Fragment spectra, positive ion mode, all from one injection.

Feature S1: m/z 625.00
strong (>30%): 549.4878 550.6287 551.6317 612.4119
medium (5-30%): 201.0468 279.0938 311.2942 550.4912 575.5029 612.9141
Reads as siloxane background ion. A better scan would help confirm this. Confidence 0.93. Retention time: 748 s.

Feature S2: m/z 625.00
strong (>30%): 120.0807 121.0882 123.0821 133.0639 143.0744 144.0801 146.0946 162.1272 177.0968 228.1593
Reads as inorganic or metal-containing ion. A better scan would help confirm this. Confidence 0.78. Retention time: 161 s.

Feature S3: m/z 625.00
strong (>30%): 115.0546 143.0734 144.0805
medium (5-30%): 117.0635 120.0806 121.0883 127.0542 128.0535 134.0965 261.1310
Reads as inorganic or metal-containing ion. A better scan would help confirm this. Confidence 0.78. Retention time: 165 s.

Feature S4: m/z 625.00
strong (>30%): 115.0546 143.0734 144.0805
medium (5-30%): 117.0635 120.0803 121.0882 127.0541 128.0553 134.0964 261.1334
Reads as inorganic or metal-containing ion. A better scan would help confirm this. Confidence 0.78. Retention time: 164 s.

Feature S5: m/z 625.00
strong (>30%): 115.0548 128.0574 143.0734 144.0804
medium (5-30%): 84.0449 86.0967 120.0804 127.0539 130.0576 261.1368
Reads as inorganic or metal-containing ion. A better scan would help confirm this. Confidence 0.78. Retention time: 163 s.

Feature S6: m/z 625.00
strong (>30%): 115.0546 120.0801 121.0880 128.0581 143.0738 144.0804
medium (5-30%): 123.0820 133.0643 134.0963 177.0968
Reads as inorganic or metal-containing ion. A better scan would help confirm this. Confidence 0.78. Retention time: 162 s.

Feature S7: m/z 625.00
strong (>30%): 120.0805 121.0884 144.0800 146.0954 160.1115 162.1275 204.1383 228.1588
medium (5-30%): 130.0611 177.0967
Reads as inorganic or metal-containing ion. A better scan would help confirm this. Confidence 0.78. Retention time: 160 s.

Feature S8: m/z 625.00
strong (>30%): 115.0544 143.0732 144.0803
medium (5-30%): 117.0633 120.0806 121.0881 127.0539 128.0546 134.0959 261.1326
Reads as inorganic or metal-containing ion. A better scan would help confirm this. Confidence 0.78. Retention time: 164 s.

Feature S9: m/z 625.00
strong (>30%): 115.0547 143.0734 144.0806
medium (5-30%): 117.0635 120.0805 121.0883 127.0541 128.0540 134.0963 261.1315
Reads as inorganic or metal-containing ion. A better scan would help confirm this. Confidence 0.78. Retention time: 165 s.

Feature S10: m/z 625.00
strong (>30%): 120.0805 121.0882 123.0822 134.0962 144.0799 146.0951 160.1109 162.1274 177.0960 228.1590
Reads as inorganic or metal-containing ion. A better scan would help confirm this. Confidence 0.78. Retention time: 160 s.

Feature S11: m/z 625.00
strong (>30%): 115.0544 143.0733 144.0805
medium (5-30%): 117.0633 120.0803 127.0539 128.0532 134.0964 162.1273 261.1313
Reads as inorganic or metal-containing ion. A better scan would help confirm this. Confidence 0.78. Retention time: 166 s.

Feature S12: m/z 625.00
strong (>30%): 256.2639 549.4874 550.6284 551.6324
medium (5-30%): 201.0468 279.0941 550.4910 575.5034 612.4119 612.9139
Reads as siloxane background ion. A better scan would help confirm this. Confidence 0.93. Retention time: 748 s.

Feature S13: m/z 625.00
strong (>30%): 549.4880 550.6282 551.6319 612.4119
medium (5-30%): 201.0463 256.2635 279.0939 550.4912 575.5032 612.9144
Reads as siloxane background ion. A better scan would help confirm this. Confidence 0.93. Retention time: 748 s.

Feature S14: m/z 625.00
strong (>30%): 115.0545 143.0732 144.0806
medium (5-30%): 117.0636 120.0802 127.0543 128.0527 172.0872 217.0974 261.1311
Reads as inorganic or metal-containing ion. A better scan would help confirm this. Confidence 0.78. Retention time: 167 s.

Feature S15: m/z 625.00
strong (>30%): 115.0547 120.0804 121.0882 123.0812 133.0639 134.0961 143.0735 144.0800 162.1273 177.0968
Reads as inorganic or metal-containing ion. A better scan would help confirm this. Confidence 0.78. Retention time: 161 s.

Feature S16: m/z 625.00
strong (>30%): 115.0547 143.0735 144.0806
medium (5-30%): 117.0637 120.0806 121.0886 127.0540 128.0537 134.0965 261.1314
Reads as inorganic or metal-containing ion. A better scan would help confirm this. Confidence 0.78. Retention time: 166 s.

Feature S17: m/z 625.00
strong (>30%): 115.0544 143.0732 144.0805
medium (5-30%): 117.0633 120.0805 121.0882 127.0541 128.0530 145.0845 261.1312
Reads as inorganic or metal-containing ion. A better scan would help confirm this. Confidence 0.78. Retention time: 167 s.

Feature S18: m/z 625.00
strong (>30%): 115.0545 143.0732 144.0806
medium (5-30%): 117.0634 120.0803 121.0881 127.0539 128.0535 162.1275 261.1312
Reads as inorganic or metal-containing ion. A better scan would help confirm this. Confidence 0.78. Retention time: 166 s.

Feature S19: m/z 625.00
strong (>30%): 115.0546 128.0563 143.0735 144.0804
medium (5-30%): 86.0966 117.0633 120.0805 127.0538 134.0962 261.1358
Reads as inorganic or metal-containing ion. A better scan would help confirm this. Confidence 0.78. Retention time: 163 s.

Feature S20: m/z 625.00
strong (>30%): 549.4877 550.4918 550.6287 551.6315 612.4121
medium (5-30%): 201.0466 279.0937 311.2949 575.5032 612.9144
Reads as siloxane background ion. A better scan would help confirm this. Confidence 0.93. Retention time: 749 s.

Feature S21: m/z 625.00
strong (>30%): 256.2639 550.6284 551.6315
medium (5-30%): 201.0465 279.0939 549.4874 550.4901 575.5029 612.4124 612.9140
Reads as siloxane background ion. A better scan would help confirm this. Confidence 0.93. Retention time: 747 s.

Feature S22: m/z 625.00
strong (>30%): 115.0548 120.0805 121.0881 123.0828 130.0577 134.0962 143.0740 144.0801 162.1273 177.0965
Reads as inorganic or metal-containing ion. A better scan would help confirm this. Confidence 0.78. Retention time: 161 s.

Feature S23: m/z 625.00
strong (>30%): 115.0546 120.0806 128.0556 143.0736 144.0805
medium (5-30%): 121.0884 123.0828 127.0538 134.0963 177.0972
Reads as inorganic or metal-containing ion. A better scan would help confirm this. Confidence 0.78. Retention time: 162 s.

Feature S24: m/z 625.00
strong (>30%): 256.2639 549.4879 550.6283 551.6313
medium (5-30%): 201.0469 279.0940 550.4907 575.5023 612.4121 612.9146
Reads as siloxane background ion. A better scan would help confirm this. Confidence 0.93. Retention time: 747 s.

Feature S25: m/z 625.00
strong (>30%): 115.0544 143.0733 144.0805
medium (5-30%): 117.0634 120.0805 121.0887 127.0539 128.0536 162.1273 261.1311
Reads as inorganic or metal-containing ion. A better scan would help confirm this. Confidence 0.78. Retention time: 166 s.

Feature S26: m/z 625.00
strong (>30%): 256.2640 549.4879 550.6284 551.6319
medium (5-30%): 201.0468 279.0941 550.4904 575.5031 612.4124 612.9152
Reads as siloxane background ion. A better scan would help confirm this. Confidence 0.93. Retention time: 747 s.

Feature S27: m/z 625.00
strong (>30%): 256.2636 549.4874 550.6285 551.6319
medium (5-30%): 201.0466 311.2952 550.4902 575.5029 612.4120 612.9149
Reads as siloxane background ion. A better scan would help confirm this. Confidence 0.93. Retention time: 747 s.

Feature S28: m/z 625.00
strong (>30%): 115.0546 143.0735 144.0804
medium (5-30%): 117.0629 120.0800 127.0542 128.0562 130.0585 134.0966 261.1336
Reads as inorganic or metal-containing ion. A better scan would help confirm this. Confidence 0.78. Retention time: 163 s.

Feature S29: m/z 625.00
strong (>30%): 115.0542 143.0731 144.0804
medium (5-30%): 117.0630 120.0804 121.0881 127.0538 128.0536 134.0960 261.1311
Reads as inorganic or metal-containing ion. A better scan would help confirm this. Confidence 0.78. Retention time: 165 s.

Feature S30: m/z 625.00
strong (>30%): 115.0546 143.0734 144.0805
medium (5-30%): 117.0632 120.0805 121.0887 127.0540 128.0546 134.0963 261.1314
Reads as inorganic or metal-containing ion. A better scan would help confirm this. Confidence 0.78. Retention time: 164 s.

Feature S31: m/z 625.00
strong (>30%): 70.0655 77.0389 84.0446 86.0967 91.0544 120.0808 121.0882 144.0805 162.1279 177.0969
Reads as inorganic or metal-containing ion. A better scan would help confirm this. Confidence 0.78. Retention time: 161 s.

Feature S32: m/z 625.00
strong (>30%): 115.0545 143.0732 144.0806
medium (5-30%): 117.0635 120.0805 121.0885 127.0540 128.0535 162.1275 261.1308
Reads as inorganic or metal-containing ion. A better scan would help confirm this. Confidence 0.78. Retention time: 167 s.

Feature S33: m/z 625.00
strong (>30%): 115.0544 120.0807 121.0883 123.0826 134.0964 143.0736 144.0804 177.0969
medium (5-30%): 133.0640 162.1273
Reads as inorganic or metal-containing ion. A better scan would help confirm this. Confidence 0.78. Retention time: 162 s.

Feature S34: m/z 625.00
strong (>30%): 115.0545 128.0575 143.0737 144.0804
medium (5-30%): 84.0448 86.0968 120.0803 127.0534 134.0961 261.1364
Reads as inorganic or metal-containing ion. A better scan would help confirm this. Confidence 0.78. Retention time: 163 s.

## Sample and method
Source given for the study: cover crops
Study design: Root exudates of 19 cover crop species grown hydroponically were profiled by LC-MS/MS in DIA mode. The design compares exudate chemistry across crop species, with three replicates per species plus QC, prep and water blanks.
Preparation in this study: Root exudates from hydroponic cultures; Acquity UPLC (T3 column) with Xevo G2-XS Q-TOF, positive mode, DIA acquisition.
Run details: material: root exudate; method: UPLC T3 column, positive mode, Q-TOF DIA; setting: hydroponic
Project: CoverCrop RootExudates LCMS/MS DIA
MassIVE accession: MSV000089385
